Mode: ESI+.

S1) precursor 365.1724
m/z 83.050/12% <C5H7O+>, 199.113/13% <C14H15O+ (loss of C4H10N2O5)>, 227.108/15% <C15H15O2+ (loss of C3H10N2O4)>, 231.102/14% <C14H15O3+ (loss of C4H10N2O3)>, 288.126/16% <C16H18NO4+ (loss of C2H7NO2)>, 301.113/12%, 304.192/18%, 305.112/12%, 319.123/15%, 320.152/12% <C17H22NO5+ (loss of CH3NO)>, 333.108/16%, 333.147/27% <C17H21N2O5+ (loss of CH4O)>, 334.132/18% <C17H20NO6+ (loss of CH5N)>, 347.121/22%, 347.160/27%, 348.147/24% <C18H22NO6+ (loss of NH3)>, 348.184/22%, 365.172/100% <C18H25N2O6+ precursor>.
ID: Best ion formula, uncertain: C18H25N2O6+. This scan alone may not settle the call. Confidence 0.86. RT = 280 s

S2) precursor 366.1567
m/z 109.066/34% <C7H9O+>, 164.071/31% <C9H10NO2+>, 173.097/32% <C12H13O+ (loss of C6H11NO6)>, 215.108/37% <C14H15O2+ (loss of C4H9NO5)>, 257.118/31% <C16H17O3+ (loss of C2H7NO4)>, 288.126/36% <C16H18NO4+ (loss of C2H6O3)>, 303.126/36% <C17H19O5+ (loss of CH5NO2)>, 306.137/32% <C16H20NO5+ (loss of C2H4O2)>, 317.114/31%, 320.153/31% <C17H22NO5+ (loss of CH2O2)>, 331.121/31% <C18H19O6+ (loss of H2O + NH3)>, 333.147/31%, 334.132/67% <C17H20NO6+ (loss of CH4O)>, 335.125/49%, 348.147/68% <C18H22NO6+ (loss of H2O)>, 348.184/41%, 349.135/63%, 366.157/100% <C18H24NO7+ precursor>.
ID: Ion C18H24NO7+, likely [M+H]+ of C18H23NO7; structure open. Confidence 0.82. RT = 281 s

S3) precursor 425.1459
m/z 69.035/47% <C4H5O+>, 83.050/48% <C5H7O+>, 95.050/48% <C6H7O+>, 109.066/52% <C7H9O+>, 144.067/100%, 213.093/49% <C14H13O2+>, 215.108/46% <C14H15O2+>, 217.087/49% <C13H13O3+>, 227.108/50% <C15H15O2+ (loss of C5H10O8)>, 255.103/46% <C16H15O3+ (loss of C4H10O7)>, 269.119/46% <C17H17O3+ (loss of C3H8O7)>, 301.110/55% <C17H17O5+ (loss of C3H8O5)>, 347.119/57%, 361.131/58% <C19H21O7+ (loss of CH2O2 + H2O)>, 393.123/52%, 407.136/74% <C20H23O9+ (loss of H2O)>, 407.183/47%, 425.151/57% <C20H25O10+ precursor>.
ID: Ion C20H25O10+, likely [M+H]+ of C20H24O10; structure open. Confidence 0.85. RT = 282 s

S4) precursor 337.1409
m/z 124.077/19% <C7H10NO+>, 203.107/17%, 231.102/23%, 232.098/19% <C13H14NO3+ (loss of C3H7NO3)>, 245.116/17% <C10H17N2O5+ (loss of C6H4O)>, 260.095/17% <C14H14NO4+ (loss of C2H7NO2)>, 260.131/19% <C15H18NO3+ (loss of CH3NO3)>, 273.115/21%, 274.111/18% <C15H16NO4+ (loss of CH5NO2)>, 277.117/23%, 291.129/20%, 292.122/19% <C15H18NO5+ (loss of CH3NO)>, 305.115/32% <C15H17N2O5+ (loss of CH4O)>, 305.152/21%, 319.126/31%, 320.116/31% <C16H18NO6+ (loss of NH3)>, 320.153/33%, 337.140/100% <C16H21N2O6+ precursor>.
ID: Best ion formula, uncertain: C16H21N2O6+. This scan alone may not settle the call. Confidence 0.71. RT = 288 s

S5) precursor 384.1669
m/z 109.066/60% <C7H9O+>, 173.097/66% <C12H13O+>, 189.092/70% <C12H13O2+ (loss of C6H13NO6)>, 201.093/63% <C13H13O2+ (loss of C5H13NO6)>, 215.108/68% <C14H15O2+ (loss of C4H11NO6)>, 217.087/61% <C13H13O3+ (loss of C5H13NO5)>, 231.102/57% <C14H15O3+ (loss of C4H11NO5)>, 243.104/54% <C15H15O3+ (loss of C3H11NO5)>, 261.113/60%, 275.130/53% <C16H19O4+ (loss of C2H7NO4)>, 289.110/61% <C16H17O5+ (loss of C2H9NO3)>, 303.125/83% <C17H19O5+ (loss of CH7NO3)>, 306.101/54% <C15H16NO6+ (loss of C3H10O2)>, 321.136/79% <C17H21O6+ (loss of CH5NO2)>, 349.131/97% <C18H21O7+ (loss of H2O + NH3)>, 366.158/77% <C18H24NO7+ (loss of H2O)>, 367.142/100% <C18H23O8+ (loss of NH3)>, 384.167/68% <C18H26NO8+ precursor>.
ID: Best ion formula, uncertain: C18H26NO8+. Confidence 0.80. RT = 288 s

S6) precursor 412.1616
m/z 83.050/76% <C5H7O+>, 95.050/84% <C6H7O+>, 109.066/83% <C7H9O+>, 175.061/73% <C7H11O5+>, 175.077/70% <C11H11O2+>, 189.092/85% <C12H13O2+>, 201.092/85% <C13H13O2+>, 215.108/77% <C14H15O2+ (loss of C5H11NO7)>, 243.103/96% <C15H15O3+ (loss of C4H11NO6)>, 271.098/76% <C16H15O4+ (loss of C3H11NO5)>, 289.110/76% <C16H17O5+ (loss of C3H9NO4)>, 317.105/73% <C17H17O6+ (loss of C2H9NO3)>, 331.120/75% <C18H19O6+ (loss of CH7NO3)>, 349.131/100% <C18H21O7+ (loss of CH5NO2)>, 377.120/87%, 380.136/72% <C18H22NO8+ (loss of CH4O)>, 394.149/92%, 395.132/92%.
ID: Best ion formula, uncertain: C19H26NO9+. Confidence 0.81. RT = 289 s

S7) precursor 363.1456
m/z 89.061/56% <C4H9O2+>, 109.066/48% <C7H9O+>, 119.087/45% <C9H11+>, 157.102/47% <C12H13+>, 164.071/64%, 199.113/45% <C14H15O+ (loss of C5H8O6)>, 215.108/51% <C14H15O2+ (loss of C5H8O5)>, 243.101/48%, 257.121/44% <C16H17O3+ (loss of C3H6O4)>, 286.110/43%, 299.131/60% <C18H19O4+ (loss of CH2O2 + H2O)>, 303.132/52%, 317.144/61%, 318.138/45%, 331.130/91%, 332.114/53%, 345.143/100%, 346.133/61%.
ID: Ion C19H23O7+, likely [M+H]+ of C19H22O7; structure open. Confidence 0.78. RT = 290 s

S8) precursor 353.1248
m/z 83.050/47% <C5H7O+>, 107.087/47% <C8H11+>, 173.097/50% <C12H13O+ (loss of C5H8O7)>, 187.113/47% <C13H15O+ (loss of C4H6O7)>, 189.092/49% <C12H13O2+ (loss of C5H8O6)>, 201.092/57% <C13H13O2+ (loss of C4H8O6)>, 203.108/45% <C13H15O2+ (loss of C4H6O6)>, 215.108/57% <C14H15O2+ (loss of C3H6O6)>, 229.087/49% <C14H13O3+ (loss of C3H8O5)>, 276.127/58%, 289.112/49%, 304.122/55%, 321.110/57%, 321.148/76%, 335.121/59%, 335.160/64%, 336.111/48%, 336.149/100%.
ID: Ion C17H21O8+, likely [M+H]+ of C17H20O8; structure open. Confidence 0.83. RT = 290 s

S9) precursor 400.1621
m/z 83.051/52% <C5H7O+>, 99.045/52% <C5H7O2+>, 109.066/57% <C7H9O+>, 117.056/60% <C5H9O3+>, 121.066/50% <C8H9O+>, 189.093/55% <C12H13O2+>, 201.092/51% <C13H13O2+ (loss of C5H13NO7)>, 215.108/50% <C14H15O2+ (loss of C4H11NO7)>, 217.088/54% <C13H13O3+ (loss of C5H13NO6)>, 231.103/56% <C14H15O3+ (loss of C4H11NO6)>, 259.098/63% <C15H15O4+ (loss of C3H11NO5)>, 277.109/50% <C15H17O5+ (loss of C3H9NO4)>, 305.105/48% <C16H17O6+ (loss of C2H9NO3)>, 319.121/74% <C17H19O6+ (loss of CH7NO3)>, 337.131/65% <C17H21O7+ (loss of CH5NO2)>, 365.126/100% <C18H21O8+ (loss of H2O + NH3)>, 382.150/52%, 383.132/73%.
ID: Best ion formula, uncertain: C18H26NO9+. Confidence 0.81. RT = 291 s

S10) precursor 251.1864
m/z 57.035/5% <C3H5O+ (loss of C9H22O4)>, 59.051/100% <C3H7O+ (loss of C9H20O4)>, 60.054/3%, 99.082/1%, 117.092/15% <C6H13O2+ (loss of C6H14O3)>, 119.087/1%, 175.134/1%, 220.062/1%, 234.114/1%, 251.185/6% <C12H27O5+ precursor>.
ID: Ion C12H27O5+, likely [M+H]+ of C12H26O5; structure open. This scan alone may not settle the call. Confidence 0.89. RT = 296 s.
Chance of each structure for C12H26O5 [M+H]+: Tetrapropylene glycol, CC(O)COC(C)COC(C)COC(C)CO 0.41; CC(O)COC(C)COCC(C)OCC(C)O 0.04; none of these 0.55

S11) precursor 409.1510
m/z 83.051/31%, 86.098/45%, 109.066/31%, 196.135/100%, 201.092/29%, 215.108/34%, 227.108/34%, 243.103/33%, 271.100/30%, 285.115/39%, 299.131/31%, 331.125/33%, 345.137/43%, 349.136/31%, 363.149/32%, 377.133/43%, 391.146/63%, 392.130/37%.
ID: Neutral losses: CH2O2 + H2O to 345.137. Low-mass fragments fit 109.066 C7H9O+, 86.098 C5H12N+, 83.051 C5H7O+. Commonly read as 86.098 (leucine or isoleucine immonium), though other structures fit. RT = 297 s

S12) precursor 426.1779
m/z 83.050/55% <C5H7O+>, 103.040/100% <C4H7O3+>, 109.066/63% <C7H9O+>, 173.097/69% <C12H13O+>, 189.092/57% <C12H13O2+>, 201.092/55% <C13H13O2+>, 227.109/61% <C15H15O2+ (loss of C5H13NO7)>, 229.087/57% <C14H13O3+ (loss of C6H15NO6)>, 231.103/58% <C14H15O3+ (loss of C6H13NO6)>, 257.119/69% <C16H17O3+ (loss of C4H11NO6)>, 285.114/70% <C17H17O4+ (loss of C3H11NO5)>, 331.121/61% <C18H19O6+ (loss of C2H9NO3)>, 345.136/73% <C19H21O6+ (loss of CH7NO3)>, 363.149/66%, 373.130/56% <C20H21O7+ (loss of 2 H2O + NH3)>, 391.141/86% <C20H23O8+ (loss of H2O + NH3)>, 408.170/64% <C20H26NO8+ (loss of H2O)>, 409.156/79%.
ID: Best ion formula, uncertain: C20H28NO9+. Confidence 0.77. RT = 300 s

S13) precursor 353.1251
m/z 109.066/51% <C7H9O+>, 173.097/58% <C12H13O+ (loss of C5H8O7)>, 189.092/52% <C12H13O2+ (loss of C5H8O6)>, 201.092/62% <C13H13O2+ (loss of C4H8O6)>, 203.108/55% <C13H15O2+ (loss of C4H6O6)>, 215.108/67% <C14H15O2+ (loss of C3H6O6)>, 229.088/54% <C14H13O3+ (loss of C3H8O5)>, 229.123/49% <C15H17O2+ (loss of C2H4O6)>, 231.103/52% <C14H15O3+ (loss of C3H6O5)>, 261.115/55% <C15H17O4+ (loss of C2H4O4)>, 276.125/59%, 289.111/54% <C16H17O5+ (loss of CH2O2 + H2O)>, 304.121/53%, 321.147/81%, 322.132/62%, 335.117/60%, 335.156/68%, 336.147/100%.
ID: Ion C17H21O8+, likely [M+H]+ of C17H20O8; structure open. Confidence 0.82. RT = 301 s

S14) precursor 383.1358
m/z 83.051/90% <C5H7O+>, 109.066/85% <C7H9O+>, 173.097/100% <C12H13O+>, 187.113/87% <C13H15O+ (loss of C5H8O8)>, 189.092/81% <C12H13O2+ (loss of C6H10O7)>, 201.092/85% <C13H13O2+ (loss of C5H10O7)>, 203.108/90% <C13H15O2+ (loss of C5H8O7)>, 213.093/79% <C14H13O2+ (loss of C4H10O7)>, 215.108/91% <C14H15O2+ (loss of C4H8O7)>, 217.087/94% <C13H13O3+ (loss of C5H10O6)>, 231.103/97% <C14H15O3+ (loss of C4H8O6)>, 259.100/91% <C15H15O4+ (loss of C3H8O5)>, 273.116/81% <C16H17O4+ (loss of C2H6O5)>, 305.106/87% <C16H17O6+ (loss of C2H6O3)>, 319.122/80%, 365.129/77%, 365.168/85%, 366.160/99%.
ID: Ion C18H23O9+, likely [M+H]+ of C18H22O9; structure open. This scan alone may not settle the call. Confidence 0.87. RT = 302 s

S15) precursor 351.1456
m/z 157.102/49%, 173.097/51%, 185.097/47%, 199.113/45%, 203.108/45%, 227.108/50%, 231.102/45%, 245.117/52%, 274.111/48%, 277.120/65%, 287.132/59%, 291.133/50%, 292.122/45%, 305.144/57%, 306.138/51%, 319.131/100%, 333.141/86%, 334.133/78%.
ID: Ion C18H23O7+, likely [M+H]+ of C18H22O7; structure open. RT = 303 s

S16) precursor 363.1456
m/z 83.050/51% <C5H7O+>, 109.066/54% <C7H9O+>, 157.103/50% <C12H13+>, 171.118/49% <C13H15+ (loss of C6H8O7)>, 173.097/49% <C12H13O+ (loss of C7H10O6)>, 197.098/48% <C14H13O+ (loss of C5H10O6)>, 215.108/56% <C14H15O2+ (loss of C5H8O5)>, 219.117/52%, 229.122/48%, 257.120/66% <C16H17O3+ (loss of C3H6O4)>, 271.136/61% <C17H19O3+ (loss of C2H4O4)>, 285.117/63%, 299.132/69%, 303.132/58%, 317.144/89%, 331.130/84%, 345.143/100%, 346.133/66%.
ID: Composition C19H23O7+; not identified further. Confidence 0.97. RT = 304 s

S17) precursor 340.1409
m/z 74.025/30% <C2H4NO2+>, 80.051/36% <C5H6N+>, 95.087/71% <C7H11+>, 114.093/28% <C6H12NO+>, 119.087/24% <C9H11+>, 133.102/29%, 140.072/20% <C7H10NO2+>, 141.092/18% <C8H13O2+ (loss of C8H9NO5)>, 161.097/28% <C11H13O+ (loss of C5H9NO6)>, 166.087/19% <C9H12NO2+ (loss of C7H10O5)>, 175.113/56% <C12H15O+ (loss of C4H7NO6)>, 202.124/33% <C13H16NO+ (loss of C3H6O6)>, 203.108/51% <C13H15O2+ (loss of C3H7NO5)>, 207.139/29% <C13H19O2+ (loss of C3H3NO5)>, 234.150/27% <C14H20NO2+ (loss of C2H2O5)>, 262.146/28% <C15H20NO3+ (loss of CH2O4)>, 280.156/18%, 294.172/100%.
ID: Composition C16H22NO7+; not identified further. Confidence 0.91. RT = 304 s

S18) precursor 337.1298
m/z 119.087/77% <C9H11+>, 124.077/67%, 173.097/76% <C12H13O+ (loss of C5H8O6)>, 185.098/68% <C13H13O+ (loss of C4H8O6)>, 189.092/71% <C12H13O2+ (loss of C5H8O5)>, 203.108/67% <C13H15O2+ (loss of C4H6O5)>, 213.093/67% <C14H13O2+ (loss of C3H8O5)>, 231.103/86% <C14H15O3+ (loss of C3H6O4)>, 245.116/65%, 273.115/78% <C16H17O4+ (loss of CH2O2 + H2O)>, 287.141/82%, 291.127/86%, 305.115/94%, 305.152/81%, 319.125/100%, 319.162/79%, 320.116/74%, 320.152/72%.
ID: Best ion formula, uncertain: C17H21O7+. Confidence 0.67. RT = 309 s

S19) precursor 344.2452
m/z 62.061/5% <C2H8NO+>, 81.071/7% <C6H9+>, 84.082/5% <C5H10N+>, 93.071/3%, 95.087/3%, 99.045/4%, 101.025/6% <C4H5O3+>, 102.093/100% <C5H12NO+>, 103.096/4%, 109.066/3%, 119.035/3%, 123.118/19% <C9H15+>, 128.108/4% <C7H14NO+>, 177.153/6%, 202.161/4%, 300.234/13%, 308.260/4%, 309.136/3%.
ID: Ion C18H34NO5+, likely [M+H]+ of C18H33NO5; structure open. Confidence 0.82. RT = 311 s

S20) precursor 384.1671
m/z 59.051/58% <C3H7O+>, 109.066/55% <C7H9O+>, 173.097/61% <C12H13O+>, 189.092/59% <C12H13O2+ (loss of C6H13NO6)>, 201.092/57% <C13H13O2+ (loss of C5H13NO6)>, 203.108/50% <C13H15O2+ (loss of C5H11NO6)>, 215.108/58% <C14H15O2+ (loss of C4H11NO6)>, 217.087/55% <C13H13O3+ (loss of C5H13NO5)>, 243.103/55% <C15H15O3+ (loss of C3H11NO5)>, 261.113/56% <C15H17O4+ (loss of C3H9NO4)>, 265.229/59%, 289.110/56% <C16H17O5+ (loss of C2H9NO3)>, 303.126/61% <C17H19O5+ (loss of CH7NO3)>, 321.137/66% <C17H21O6+ (loss of CH5NO2)>, 349.131/100% <C18H21O7+ (loss of H2O + NH3)>, 366.159/57% <C18H24NO7+ (loss of H2O)>, 367.139/70%, 384.170/59% <C18H26NO8+ precursor>.
ID: Best ion formula, uncertain: C18H26NO8+. Confidence 0.75. RT = 312 s

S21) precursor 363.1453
m/z 81.071/39% <C6H9+>, 93.071/40% <C7H9+>, 95.087/48% <C7H11+>, 105.071/46% <C8H9+>, 107.087/35% <C8H11+>, 109.066/35% <C7H9O+>, 157.102/38% <C12H13+>, 211.114/36% <C15H15O+ (loss of C4H8O6)>, 215.108/42% <C14H15O2+ (loss of C5H8O5)>, 229.123/36% <C15H17O2+ (loss of C4H6O5)>, 257.117/47%, 271.136/41% <C17H19O3+ (loss of C2H4O4)>, 285.118/41%, 299.132/44% <C18H19O4+ (loss of CH2O2 + H2O)>, 303.131/47%, 317.143/60%, 331.130/65%, 345.144/100%.
ID: Best ion formula, uncertain: C19H23O7+. Confidence 0.83. RT = 315 s

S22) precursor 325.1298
m/z 109.066/65% <C7H9O+>, 133.102/67%, 159.082/77% <C11H11O+ (loss of C5H10O6)>, 161.097/69% <C11H13O+ (loss of C5H8O6)>, 163.076/66% <C10H11O2+ (loss of C6H10O5)>, 173.097/83% <C12H13O+ (loss of C4H8O6)>, 177.092/81% <C11H13O2+ (loss of C5H8O5)>, 191.108/70% <C12H15O2+ (loss of C4H6O5)>, 201.093/97% <C13H13O2+ (loss of C3H8O5)>, 205.087/77% <C12H13O3+ (loss of C4H8O4)>, 219.103/98% <C13H15O3+ (loss of C3H6O4)>, 233.117/76%, 247.097/95% <C14H15O4+ (loss of C2H6O3)>, 261.113/91% <C15H17O4+ (loss of CH2O2 + H2O)>, 279.125/69% <C15H19O5+ (loss of CH2O2)>, 294.100/93%, 307.122/100%, 308.116/98%.
ID: Ion C16H21O7+, likely [M+H]+ of C16H20O7; structure open. Confidence 0.86. RT = 316 s

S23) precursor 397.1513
m/z 109.066/88% <C7H9O+>, 114.093/84%, 138.056/87%, 173.097/69% <C12H13O+>, 189.092/75% <C12H13O2+>, 213.093/70% <C14H13O2+ (loss of C5H12O7)>, 215.108/71% <C14H15O2+ (loss of C5H10O7)>, 227.108/74% <C15H15O2+ (loss of C4H10O7)>, 231.103/76% <C14H15O3+ (loss of C5H10O6)>, 245.118/73% <C15H17O3+ (loss of C4H8O6)>, 273.114/81% <C16H17O4+ (loss of C3H8O5)>, 301.110/94% <C17H17O5+ (loss of C2H8O4)>, 319.122/76% <C17H19O6+ (loss of C2H6O3)>, 333.136/85% <C18H21O6+ (loss of CH2O2 + H2O)>, 361.131/89% <C19H21O7+ (loss of 2 H2O)>, 365.132/82%, 379.139/100%, 397.154/80% <C19H25O9+ precursor>.
ID: Best ion formula, uncertain: C19H25O9+. Confidence 0.68. RT = 318 s.
Chance of each structure for C19H24O9 [M+H]+: CC1=CC2OC3C(OC(=O)CCC(=O)O)CC(C)(C34CO4)C2(CO)C(O)C1=O 0.15; Hirsutolide, CC(=O)OCC1=C2C(=CC3(C)CCC(O)(O3)C(C)(O)CC2OC(C)=O)OC1=O 0.13; CC(=O)OC1C(=O)C(C)=CC2OC3C(O)C(OC(C)=O)C(C)(C34CO4)C21CO 0.04; none of these 0.68

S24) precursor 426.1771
m/z 83.051/70% <C5H7O+>, 95.051/73% <C6H7O+>, 109.066/88% <C7H9O+>, 121.066/70% <C8H9O+>, 201.093/78% <C13H13O2+>, 215.109/74% <C14H15O2+>, 227.109/71% <C15H15O2+ (loss of C5H13NO7)>, 243.103/74% <C15H15O3+ (loss of C5H13NO6)>, 257.119/76% <C16H17O3+ (loss of C4H11NO6)>, 285.114/84% <C17H17O4+ (loss of C3H11NO5)>, 303.125/77% <C17H19O5+ (loss of C3H9NO4)>, 331.121/83% <C18H19O6+ (loss of C2H9NO3)>, 345.136/83% <C19H21O6+ (loss of CH7NO3)>, 349.132/68% <C18H21O7+ (loss of C2H7NO2)>, 363.147/88% <C19H23O7+ (loss of CH5NO2)>, 391.139/100%, 394.154/73% <C19H24NO8+ (loss of CH4O)>, 409.150/96%.
ID: Best ion formula, uncertain: C20H28NO9+. Confidence 0.78. RT = 318 s

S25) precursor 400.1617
m/z 59.051/38% <C3H7O+>, 83.051/30% <C5H7O+>, 109.066/33% <C7H9O+>, 117.056/35% <C5H9O3+>, 173.097/34% <C12H13O+>, 201.093/31% <C13H13O2+ (loss of C5H13NO7)>, 215.108/32% <C14H15O2+ (loss of C4H11NO7)>, 217.087/33% <C13H13O3+ (loss of C5H13NO6)>, 231.103/30% <C14H15O3+ (loss of C4H11NO6)>, 259.098/31% <C15H15O4+ (loss of C3H11NO5)>, 305.105/33% <C16H17O6+ (loss of C2H9NO3)>, 322.132/36% <C16H20NO6+ (loss of C2H6O3)>, 337.131/33% <C17H21O7+ (loss of CH5NO2)>, 350.126/30% <C17H20NO7+ (loss of CH6O2)>, 365.125/46% <C18H21O8+ (loss of H2O + NH3)>, 365.163/35%, 383.063/100%, 383.138/35% <C18H23O9+ (loss of NH3)>.
ID: Composition C18H26NO9+; not identified further. Confidence 0.99. RT = 320 s

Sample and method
Listed for the study as a whole: Synechococcus, environmental samples
MS platform: Q Exactive
Method: Pos mode, MS2
Material: marine DOM
Data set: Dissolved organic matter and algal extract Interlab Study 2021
Tags: Marine water, Phytoplankton
